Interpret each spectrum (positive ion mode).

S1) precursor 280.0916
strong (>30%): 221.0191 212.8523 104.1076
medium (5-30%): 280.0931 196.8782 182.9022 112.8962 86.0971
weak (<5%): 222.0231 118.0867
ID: Neutral losses: C3H9N to 221.0191. Fragments with one fitting formula: 86.0971 C5H12N+. tR 1.4 min.

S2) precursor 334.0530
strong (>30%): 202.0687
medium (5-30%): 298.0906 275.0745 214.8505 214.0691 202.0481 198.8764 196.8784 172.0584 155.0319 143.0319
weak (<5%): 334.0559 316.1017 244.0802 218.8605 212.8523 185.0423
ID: Composition C10H17KNO9+; not identified further. Another ion of the same compound would help confirm this. tR 1.4 min.

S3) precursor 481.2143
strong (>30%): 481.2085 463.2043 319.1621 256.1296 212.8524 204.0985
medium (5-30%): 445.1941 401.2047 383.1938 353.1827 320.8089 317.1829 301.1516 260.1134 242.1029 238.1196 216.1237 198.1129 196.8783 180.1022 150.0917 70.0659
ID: Neutral losses: C6H10O5 to 319.1621, C6H12O6 to 301.1516. Fragments with one fitting formula: 150.0917 C9H12NO+, 70.0659 C4H8N+. Formula candidates: C18H33N4O11+ (85% of fragment height). tR 1.4 min.

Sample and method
Source given for the study: cereal vinegar sediment (food)
Acquired on: Q Exactive HF-X
Material: cereal vinegar sediment
Method: positive mode, HSS T3, Q Exactive HF-X
Extract: 80% methanol
Study: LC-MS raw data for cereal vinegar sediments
